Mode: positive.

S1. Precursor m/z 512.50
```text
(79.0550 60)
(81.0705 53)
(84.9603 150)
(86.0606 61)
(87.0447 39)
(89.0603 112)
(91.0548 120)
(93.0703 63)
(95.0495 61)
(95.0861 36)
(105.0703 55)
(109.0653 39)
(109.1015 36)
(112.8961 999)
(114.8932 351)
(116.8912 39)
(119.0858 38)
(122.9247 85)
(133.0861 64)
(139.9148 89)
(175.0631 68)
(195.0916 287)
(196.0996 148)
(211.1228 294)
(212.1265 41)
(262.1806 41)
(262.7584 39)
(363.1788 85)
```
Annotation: Reads as inorganic or metal-containing ion. A better scan would help confirm this. (p = 0.78). Retention 224 s.

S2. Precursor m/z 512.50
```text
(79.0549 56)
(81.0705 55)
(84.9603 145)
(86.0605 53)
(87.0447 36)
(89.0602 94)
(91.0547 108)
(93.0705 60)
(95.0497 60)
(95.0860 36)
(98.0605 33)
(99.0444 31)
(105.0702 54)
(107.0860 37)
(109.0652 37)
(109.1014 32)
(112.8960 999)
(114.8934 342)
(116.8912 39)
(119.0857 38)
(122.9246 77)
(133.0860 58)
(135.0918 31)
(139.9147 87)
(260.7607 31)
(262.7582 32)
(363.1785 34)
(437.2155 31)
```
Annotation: Reads as inorganic or metal-containing ion. A better scan would help confirm this. (p = 0.78). Retention 228 s.

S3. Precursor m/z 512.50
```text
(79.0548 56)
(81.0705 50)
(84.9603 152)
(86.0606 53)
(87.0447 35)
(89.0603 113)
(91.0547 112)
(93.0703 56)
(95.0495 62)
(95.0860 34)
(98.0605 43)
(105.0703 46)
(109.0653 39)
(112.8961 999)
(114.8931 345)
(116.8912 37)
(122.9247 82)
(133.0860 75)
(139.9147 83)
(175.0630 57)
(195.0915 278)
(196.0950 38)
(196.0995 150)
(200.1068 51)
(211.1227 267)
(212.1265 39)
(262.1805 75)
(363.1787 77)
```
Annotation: Reads as inorganic or metal-containing ion. A better scan would help confirm this. (p = 0.78). Retention 220 s.

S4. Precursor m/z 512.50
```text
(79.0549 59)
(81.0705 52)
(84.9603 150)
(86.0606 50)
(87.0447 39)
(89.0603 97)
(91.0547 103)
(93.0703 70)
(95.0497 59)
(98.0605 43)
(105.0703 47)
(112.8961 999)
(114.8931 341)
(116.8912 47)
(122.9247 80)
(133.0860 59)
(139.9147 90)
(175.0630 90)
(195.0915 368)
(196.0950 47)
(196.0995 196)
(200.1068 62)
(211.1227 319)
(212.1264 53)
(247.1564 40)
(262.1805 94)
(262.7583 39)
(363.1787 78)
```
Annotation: Reads as inorganic or metal-containing ion. A better scan would help confirm this. (p = 0.78). Retention 220 s.

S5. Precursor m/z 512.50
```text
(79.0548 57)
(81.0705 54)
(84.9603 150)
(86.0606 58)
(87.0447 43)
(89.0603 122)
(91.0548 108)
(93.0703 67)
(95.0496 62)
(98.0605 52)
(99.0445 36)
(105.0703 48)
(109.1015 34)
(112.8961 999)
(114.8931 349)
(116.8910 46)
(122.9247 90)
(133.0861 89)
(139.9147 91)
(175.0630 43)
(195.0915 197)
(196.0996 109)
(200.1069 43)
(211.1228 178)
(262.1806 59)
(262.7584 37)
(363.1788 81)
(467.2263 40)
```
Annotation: Reads as inorganic or metal-containing ion. A better scan would help confirm this. (p = 0.78). Retention 219 s.

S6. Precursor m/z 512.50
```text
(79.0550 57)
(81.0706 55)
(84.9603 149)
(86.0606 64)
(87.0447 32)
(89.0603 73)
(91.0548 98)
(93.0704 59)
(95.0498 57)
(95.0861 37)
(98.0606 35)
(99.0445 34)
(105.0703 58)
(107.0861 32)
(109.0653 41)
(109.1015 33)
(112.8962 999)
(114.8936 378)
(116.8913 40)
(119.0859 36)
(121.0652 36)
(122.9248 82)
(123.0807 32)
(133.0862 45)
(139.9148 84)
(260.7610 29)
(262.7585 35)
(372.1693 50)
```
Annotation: Reads as inorganic or metal-containing ion. A better scan would help confirm this. (p = 0.78). Retention 230 s.

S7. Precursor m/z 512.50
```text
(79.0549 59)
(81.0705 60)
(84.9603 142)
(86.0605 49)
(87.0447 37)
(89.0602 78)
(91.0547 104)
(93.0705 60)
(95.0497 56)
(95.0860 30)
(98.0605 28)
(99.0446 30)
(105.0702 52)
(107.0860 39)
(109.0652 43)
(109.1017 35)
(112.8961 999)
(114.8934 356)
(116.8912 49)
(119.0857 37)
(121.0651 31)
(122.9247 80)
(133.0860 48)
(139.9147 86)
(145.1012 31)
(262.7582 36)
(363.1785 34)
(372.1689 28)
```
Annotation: Reads as inorganic or metal-containing ion. A better scan would help confirm this. (p = 0.78). Retention 229 s.

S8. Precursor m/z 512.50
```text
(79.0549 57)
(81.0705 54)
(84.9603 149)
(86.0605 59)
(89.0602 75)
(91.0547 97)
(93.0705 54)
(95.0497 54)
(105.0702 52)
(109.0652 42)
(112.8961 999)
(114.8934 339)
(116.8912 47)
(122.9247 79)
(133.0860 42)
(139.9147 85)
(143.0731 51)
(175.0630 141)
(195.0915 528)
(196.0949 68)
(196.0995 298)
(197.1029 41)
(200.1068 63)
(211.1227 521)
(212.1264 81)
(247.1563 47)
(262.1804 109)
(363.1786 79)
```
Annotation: Reads as inorganic or metal-containing ion. A better scan would help confirm this. (p = 0.78). Retention 222 s.

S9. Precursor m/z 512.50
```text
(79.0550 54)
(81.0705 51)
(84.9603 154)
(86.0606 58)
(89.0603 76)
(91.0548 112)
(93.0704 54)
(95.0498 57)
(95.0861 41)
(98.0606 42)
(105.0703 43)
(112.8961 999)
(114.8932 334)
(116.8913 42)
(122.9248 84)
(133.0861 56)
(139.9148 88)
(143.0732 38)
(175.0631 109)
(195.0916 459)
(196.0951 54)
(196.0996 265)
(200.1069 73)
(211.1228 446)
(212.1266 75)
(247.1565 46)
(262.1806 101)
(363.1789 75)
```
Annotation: Reads as inorganic or metal-containing ion. A better scan would help confirm this. (p = 0.78). Retention 221 s.

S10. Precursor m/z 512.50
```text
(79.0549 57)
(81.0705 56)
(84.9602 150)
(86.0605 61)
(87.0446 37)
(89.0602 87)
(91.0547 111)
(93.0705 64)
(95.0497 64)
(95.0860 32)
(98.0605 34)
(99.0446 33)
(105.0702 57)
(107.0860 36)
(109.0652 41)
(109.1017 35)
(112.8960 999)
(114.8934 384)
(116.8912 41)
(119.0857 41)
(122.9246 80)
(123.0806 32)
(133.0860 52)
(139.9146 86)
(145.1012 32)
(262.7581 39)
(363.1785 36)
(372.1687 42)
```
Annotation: Reads as inorganic or metal-containing ion. A better scan would help confirm this. (p = 0.78). Retention 229 s.

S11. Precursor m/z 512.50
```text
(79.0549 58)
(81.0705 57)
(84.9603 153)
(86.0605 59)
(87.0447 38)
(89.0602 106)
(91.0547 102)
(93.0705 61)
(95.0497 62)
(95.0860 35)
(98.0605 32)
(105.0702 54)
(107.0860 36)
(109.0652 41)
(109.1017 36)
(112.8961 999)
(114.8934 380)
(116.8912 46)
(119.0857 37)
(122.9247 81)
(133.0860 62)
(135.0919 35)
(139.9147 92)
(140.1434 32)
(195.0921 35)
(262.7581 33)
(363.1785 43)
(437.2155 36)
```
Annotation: Reads as inorganic or metal-containing ion. A better scan would help confirm this. (p = 0.78). Retention 227 s.

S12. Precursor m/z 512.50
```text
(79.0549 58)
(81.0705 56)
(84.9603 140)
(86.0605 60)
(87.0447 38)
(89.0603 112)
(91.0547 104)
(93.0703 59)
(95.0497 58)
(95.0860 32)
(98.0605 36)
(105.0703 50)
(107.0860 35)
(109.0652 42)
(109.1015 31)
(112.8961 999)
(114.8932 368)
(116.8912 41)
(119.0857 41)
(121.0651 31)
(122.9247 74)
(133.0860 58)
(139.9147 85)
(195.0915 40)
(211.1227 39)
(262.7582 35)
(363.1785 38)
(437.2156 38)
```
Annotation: Reads as inorganic or metal-containing ion. A better scan would help confirm this. (p = 0.78). Retention 227 s.

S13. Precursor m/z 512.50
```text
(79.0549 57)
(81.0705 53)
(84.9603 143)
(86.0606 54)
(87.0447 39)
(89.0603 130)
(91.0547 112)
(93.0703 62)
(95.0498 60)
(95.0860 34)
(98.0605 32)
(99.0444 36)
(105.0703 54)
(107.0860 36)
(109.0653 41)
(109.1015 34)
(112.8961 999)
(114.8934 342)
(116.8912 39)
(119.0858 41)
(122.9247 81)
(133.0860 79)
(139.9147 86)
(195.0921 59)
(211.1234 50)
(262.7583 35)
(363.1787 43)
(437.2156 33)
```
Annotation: Reads as inorganic or metal-containing ion. A better scan would help confirm this. (p = 0.78). Retention 226 s.

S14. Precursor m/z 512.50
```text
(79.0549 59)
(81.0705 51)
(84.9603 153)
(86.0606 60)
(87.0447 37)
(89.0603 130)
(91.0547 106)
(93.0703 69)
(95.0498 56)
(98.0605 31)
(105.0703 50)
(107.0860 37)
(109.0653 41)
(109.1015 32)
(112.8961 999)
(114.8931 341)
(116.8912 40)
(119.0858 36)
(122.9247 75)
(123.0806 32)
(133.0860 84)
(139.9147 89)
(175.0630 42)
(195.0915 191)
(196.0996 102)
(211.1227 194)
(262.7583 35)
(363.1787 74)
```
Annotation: Reads as inorganic or metal-containing ion. A better scan would help confirm this. (p = 0.78). Retention 224 s.

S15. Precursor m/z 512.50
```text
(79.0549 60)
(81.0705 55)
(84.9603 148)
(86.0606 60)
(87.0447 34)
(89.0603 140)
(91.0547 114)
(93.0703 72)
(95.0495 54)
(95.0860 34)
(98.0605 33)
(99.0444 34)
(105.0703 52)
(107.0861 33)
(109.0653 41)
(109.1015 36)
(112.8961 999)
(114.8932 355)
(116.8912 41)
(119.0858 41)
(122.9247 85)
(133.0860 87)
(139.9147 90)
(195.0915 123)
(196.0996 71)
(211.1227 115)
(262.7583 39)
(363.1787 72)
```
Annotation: Reads as inorganic or metal-containing ion. A better scan would help confirm this. (p = 0.78). Retention 225 s.

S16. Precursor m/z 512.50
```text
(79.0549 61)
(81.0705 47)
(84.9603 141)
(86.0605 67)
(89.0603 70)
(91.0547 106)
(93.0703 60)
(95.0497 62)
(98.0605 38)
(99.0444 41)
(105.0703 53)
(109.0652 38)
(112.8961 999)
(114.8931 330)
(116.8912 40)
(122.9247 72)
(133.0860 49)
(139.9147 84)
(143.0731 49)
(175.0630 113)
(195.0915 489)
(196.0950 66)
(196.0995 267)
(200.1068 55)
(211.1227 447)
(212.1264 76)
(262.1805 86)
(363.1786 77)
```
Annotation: Reads as inorganic or metal-containing ion. A better scan would help confirm this. (p = 0.78). Retention 223 s.

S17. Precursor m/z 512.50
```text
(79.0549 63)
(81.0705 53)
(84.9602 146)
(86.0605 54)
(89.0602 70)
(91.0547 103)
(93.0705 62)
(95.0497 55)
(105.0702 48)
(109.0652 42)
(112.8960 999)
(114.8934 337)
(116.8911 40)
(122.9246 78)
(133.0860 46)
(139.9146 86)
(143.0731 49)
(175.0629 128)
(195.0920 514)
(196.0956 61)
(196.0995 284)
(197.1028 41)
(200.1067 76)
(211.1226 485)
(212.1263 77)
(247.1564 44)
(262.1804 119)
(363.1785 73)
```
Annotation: Reads as inorganic or metal-containing ion. A better scan would help confirm this. (p = 0.78). Retention 221 s.

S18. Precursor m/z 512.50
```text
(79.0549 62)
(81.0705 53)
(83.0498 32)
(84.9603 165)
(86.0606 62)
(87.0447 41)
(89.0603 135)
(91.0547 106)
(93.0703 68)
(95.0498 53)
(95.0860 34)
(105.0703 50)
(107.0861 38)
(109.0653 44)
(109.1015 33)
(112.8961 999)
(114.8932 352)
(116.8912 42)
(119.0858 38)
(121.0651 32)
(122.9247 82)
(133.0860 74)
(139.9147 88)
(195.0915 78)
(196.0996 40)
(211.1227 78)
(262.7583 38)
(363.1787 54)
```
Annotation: Reads as inorganic or metal-containing ion. A better scan would help confirm this. (p = 0.78). Retention 226 s.

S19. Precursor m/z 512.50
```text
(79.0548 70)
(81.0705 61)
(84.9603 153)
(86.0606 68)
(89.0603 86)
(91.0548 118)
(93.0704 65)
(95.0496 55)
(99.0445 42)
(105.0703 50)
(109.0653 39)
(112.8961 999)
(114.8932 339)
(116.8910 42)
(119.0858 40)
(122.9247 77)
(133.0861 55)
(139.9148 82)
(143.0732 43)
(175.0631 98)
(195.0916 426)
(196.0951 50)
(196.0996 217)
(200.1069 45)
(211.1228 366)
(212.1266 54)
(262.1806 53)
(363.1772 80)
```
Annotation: Reads as inorganic or metal-containing ion. A better scan would help confirm this. (p = 0.78). Retention 223 s.

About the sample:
Species named by the depositors: Water
Method: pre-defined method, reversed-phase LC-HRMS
Material: drinking water passive sampler extract
